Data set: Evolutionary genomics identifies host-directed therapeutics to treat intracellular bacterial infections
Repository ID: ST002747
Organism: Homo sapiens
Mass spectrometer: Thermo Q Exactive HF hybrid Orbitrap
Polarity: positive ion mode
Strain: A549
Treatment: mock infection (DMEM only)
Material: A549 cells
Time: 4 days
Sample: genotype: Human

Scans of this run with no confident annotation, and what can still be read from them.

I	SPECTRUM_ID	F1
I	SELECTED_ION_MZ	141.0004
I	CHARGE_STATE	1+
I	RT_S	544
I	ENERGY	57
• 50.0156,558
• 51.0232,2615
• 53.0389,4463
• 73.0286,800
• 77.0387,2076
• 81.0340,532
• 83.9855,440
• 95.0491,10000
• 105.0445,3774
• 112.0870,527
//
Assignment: Composition C6H5O2S+; not identified further. Much of the strong signal is not assigned to this ion.

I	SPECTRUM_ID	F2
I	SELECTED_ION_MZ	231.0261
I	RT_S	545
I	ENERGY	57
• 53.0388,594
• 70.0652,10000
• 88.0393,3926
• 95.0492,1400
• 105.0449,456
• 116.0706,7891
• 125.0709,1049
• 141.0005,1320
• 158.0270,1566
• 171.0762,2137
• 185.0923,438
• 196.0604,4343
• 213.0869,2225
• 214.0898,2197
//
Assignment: [M+H]+ of C8H10N2O2S2; best candidate, uncertain: 1-(benzenesulfonyl)-3-methylthiourea, CNC(=S)NS(=O)(=O)c1ccccc1. This scan alone may not settle the call. The spectrum may be mixed.
Peak assignments: m/z 53.0388 C4H5+; m/z 70.0652 C4H8N+; m/z 88.0393 C3H6NO2+; m/z 95.0492 C6H7O+; m/z 105.0449 C6H5N2+; m/z 125.0709 C6H9N2O+; m/z 141.0005 C6H5O2S+ loss of C2H6N2S; m/z 158.0270 C6H8NO2S+ loss of C2H3NS
Structure candidates for C8H10N2O2S2 [M+H]+, most likely first: 1-(benzenesulfonyl)-3-methylthiourea, CNC(=S)NS(=O)(=O)c1ccccc1 (0.62); other (0.38)

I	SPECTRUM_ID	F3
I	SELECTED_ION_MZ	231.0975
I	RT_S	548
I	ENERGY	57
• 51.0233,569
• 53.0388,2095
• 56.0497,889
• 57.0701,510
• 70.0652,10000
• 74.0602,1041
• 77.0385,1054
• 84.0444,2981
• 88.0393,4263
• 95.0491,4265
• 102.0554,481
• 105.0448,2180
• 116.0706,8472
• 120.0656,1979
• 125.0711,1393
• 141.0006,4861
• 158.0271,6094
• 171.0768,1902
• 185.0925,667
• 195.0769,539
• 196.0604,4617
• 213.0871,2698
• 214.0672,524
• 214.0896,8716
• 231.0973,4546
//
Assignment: Tentatively Aspartyl-proline, NC(CC(=O)O)C(=O)N1CCCC1C(=O)O or a related isomer (C9H14N2O5, [M+H]+). The spectrum may be mixed.
Peak assignments: m/z 51.0233 C4H3+; m/z 53.0388 C4H5+; m/z 56.0497 C3H6N+; m/z 57.0701 C4H9+; m/z 70.0652 C4H8N+; m/z 74.0602 C3H8NO+; m/z 77.0385 C6H5+; m/z 84.0444 C4H6NO+; m/z 88.0393 C3H6NO2+; m/z 95.0491 C6H7O+; m/z 102.0554 C4H8NO2+; m/z 105.0448 C6H5N2+; m/z 116.0706 C5H10NO2+; m/z 120.0656 C4H10NO3+; m/z 125.0711 C6H9N2O+; m/z 171.0768 C7H11N2O3+ loss of C2H4O2; m/z 185.0925 C8H13N2O3+ loss of CH2O2; m/z 195.0769 C9H11N2O3+ loss of 2 H2O; m/z 196.0604 C9H10NO4+ loss of H2O + NH3; m/z 213.0871 C9H13N2O4+ loss of H2O; m/z 231.0973 C9H15N2O5+ (precursor)
Structure candidates for C9H14N2O5 [M+H]+, most likely first: Aspartyl-proline, NC(CC(=O)O)C(=O)N1CCCC1C(=O)O (0.68); other (0.32)

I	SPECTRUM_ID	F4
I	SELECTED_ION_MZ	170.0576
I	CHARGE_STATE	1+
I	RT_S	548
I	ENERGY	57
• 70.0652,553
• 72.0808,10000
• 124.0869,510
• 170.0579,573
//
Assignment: Likely Demanyl phosphate, CN(C)CCOP(=O)(O)O (C4H12NO4P, [M+H]+). Class: Organic phosphoric acids and derivatives.
Peak assignments: m/z 70.0652 C4H8N+ loss of H5O4P; m/z 72.0808 C4H10N+ (*CCN(C)C); m/z 170.0579 C4H13NO4P+ (precursor)
Structure candidates for C4H12NO4P [M+H]+, most likely first: Demanyl phosphate, CN(C)CCOP(=O)(O)O (0.80); other (0.20)

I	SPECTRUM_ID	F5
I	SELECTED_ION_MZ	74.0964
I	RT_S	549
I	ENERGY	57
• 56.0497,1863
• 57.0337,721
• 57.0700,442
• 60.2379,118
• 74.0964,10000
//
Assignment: Tentative composition C4H12N+.

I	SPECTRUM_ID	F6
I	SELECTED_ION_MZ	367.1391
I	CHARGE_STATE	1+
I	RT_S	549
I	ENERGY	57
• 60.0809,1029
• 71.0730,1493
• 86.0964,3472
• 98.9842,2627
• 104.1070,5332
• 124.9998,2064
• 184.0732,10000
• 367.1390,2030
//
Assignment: Tentative composition C10H29N2O8P2+.
Peak assignments: m/z 60.0809 C3H10N+; m/z 86.0964 C5H12N+; m/z 98.9842 H4O4P+; m/z 104.1070 C5H14NO+; m/z 124.9998 C2H6O4P+; m/z 184.0732 C5H15NO4P+; m/z 367.1390 C10H29N2O8P2+ (precursor)

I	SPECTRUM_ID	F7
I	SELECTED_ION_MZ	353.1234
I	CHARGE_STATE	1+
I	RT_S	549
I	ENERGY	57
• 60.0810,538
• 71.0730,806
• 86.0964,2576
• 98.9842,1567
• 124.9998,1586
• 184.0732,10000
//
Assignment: Small ions: 86.0964 C5H12N+, 60.0810 C3H10N+.

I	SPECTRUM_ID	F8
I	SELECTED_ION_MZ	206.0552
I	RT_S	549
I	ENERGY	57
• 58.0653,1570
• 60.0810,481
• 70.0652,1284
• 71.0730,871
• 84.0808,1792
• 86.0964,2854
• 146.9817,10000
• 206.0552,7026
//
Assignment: Likely Phosphocholine, C[N+](C)(C)CCOP(=O)([O-])O (C5H14NO4P, [M+Na]+).
Peak assignments: m/z 58.0653 C3H8N+ dimethyliminium; m/z 60.0810 C3H10N+ protonated trimethylamine; m/z 70.0652 C4H8N+; m/z 84.0808 C5H10N+; m/z 86.0964 C5H12N+; m/z 146.9817 C2H5NaO4P+ loss of C3H9N; m/z 206.0552 C5H14NNaO4P+ (precursor)
Structure candidates for C5H14NO4P [M+Na]+, most likely first: Phosphocholine, C[N+](C)(C)CCOP(=O)([O-])O (0.86); other (0.14)

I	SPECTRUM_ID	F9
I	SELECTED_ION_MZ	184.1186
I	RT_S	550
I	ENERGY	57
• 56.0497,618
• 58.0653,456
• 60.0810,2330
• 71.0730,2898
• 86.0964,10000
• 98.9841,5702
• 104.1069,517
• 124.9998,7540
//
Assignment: Small ions: 104.1069 C5H14NO+, 60.0810 C3H10N+. The spectrum may be mixed.

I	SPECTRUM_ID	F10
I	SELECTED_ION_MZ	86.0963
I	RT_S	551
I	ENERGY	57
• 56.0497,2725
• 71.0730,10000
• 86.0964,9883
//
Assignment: C5H12N+; most likely C5H11N as [M+H]+. No structure assigned. This scan alone may not settle the call.
Peak assignments: m/z 56.0497 C3H6N+ loss of C2H6; m/z 86.0964 C5H12N+ (precursor)
Structure candidates, most likely first: diethyl(methanidylidene)azanium, [CH-]=[N+](CC)CC as [M+H]+ (0.11); n,n,n-trimethylethenaminium, C=C[N+](C)(C)C as [M]+ (0.08); 2-ethyl-1-methylaziridine, CCC1CN1C as [M+H]+ (0.05); other (0.76)

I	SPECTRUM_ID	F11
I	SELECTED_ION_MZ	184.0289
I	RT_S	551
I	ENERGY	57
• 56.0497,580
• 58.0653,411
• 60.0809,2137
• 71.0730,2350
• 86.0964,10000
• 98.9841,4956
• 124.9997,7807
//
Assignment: Small ions: 60.0809 C3H10N+, 56.0497 C3H6N+. The spectrum may be mixed.

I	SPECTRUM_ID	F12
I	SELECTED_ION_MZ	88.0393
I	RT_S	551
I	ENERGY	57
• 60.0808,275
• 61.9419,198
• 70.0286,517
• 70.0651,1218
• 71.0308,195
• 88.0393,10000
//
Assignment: Composition C3H6NO2+; not identified further. Possibly formed in the source.

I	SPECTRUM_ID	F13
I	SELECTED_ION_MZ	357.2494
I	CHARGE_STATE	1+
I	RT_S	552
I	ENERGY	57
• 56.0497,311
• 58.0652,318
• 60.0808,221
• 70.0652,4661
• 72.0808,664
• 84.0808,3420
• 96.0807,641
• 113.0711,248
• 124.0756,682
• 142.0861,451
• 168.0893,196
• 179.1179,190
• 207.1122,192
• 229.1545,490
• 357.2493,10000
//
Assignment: Tentative composition C17H33N4O4+. This scan alone may not settle the call.
Peak assignments: m/z 56.0497 C3H6N+; m/z 58.0652 C3H8N+; m/z 60.0808 C3H10N+; m/z 70.0652 C4H8N+; m/z 72.0808 C4H10N+; m/z 84.0808 C5H10N+; m/z 96.0807 C6H10N+; m/z 113.0711 C5H9N2O+; m/z 124.0756 C7H10NO+; m/z 142.0861 C7H12NO2+; m/z 179.1179 C10H15N2O+; m/z 229.1545 C11H21N2O3+; m/z 357.2493 C17H33N4O4+ (precursor)

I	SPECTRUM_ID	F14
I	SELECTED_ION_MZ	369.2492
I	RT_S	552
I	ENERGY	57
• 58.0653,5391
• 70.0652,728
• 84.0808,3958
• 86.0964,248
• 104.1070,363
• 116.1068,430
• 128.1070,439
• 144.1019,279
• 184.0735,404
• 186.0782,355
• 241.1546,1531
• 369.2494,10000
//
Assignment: Tentative composition C18H33N4O4+.
Peak assignments: m/z 58.0653 C3H8N+; m/z 70.0652 C4H8N+; m/z 84.0808 C5H10N+; m/z 86.0964 C5H12N+; m/z 104.1070 C5H14NO+; m/z 116.1068 C6H14NO+; m/z 128.1070 C7H14NO+; m/z 144.1019 C7H14NO2+; m/z 241.1546 C12H21N2O3+; m/z 369.2494 C18H33N4O4+ (precursor)

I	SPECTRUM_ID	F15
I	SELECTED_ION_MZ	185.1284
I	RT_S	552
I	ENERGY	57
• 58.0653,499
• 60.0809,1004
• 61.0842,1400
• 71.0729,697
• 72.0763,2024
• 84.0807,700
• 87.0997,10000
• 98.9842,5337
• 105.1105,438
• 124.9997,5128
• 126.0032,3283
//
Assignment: Reads as multiply charged ion. Another ion of the same compound would help confirm this. The spectrum may be mixed.
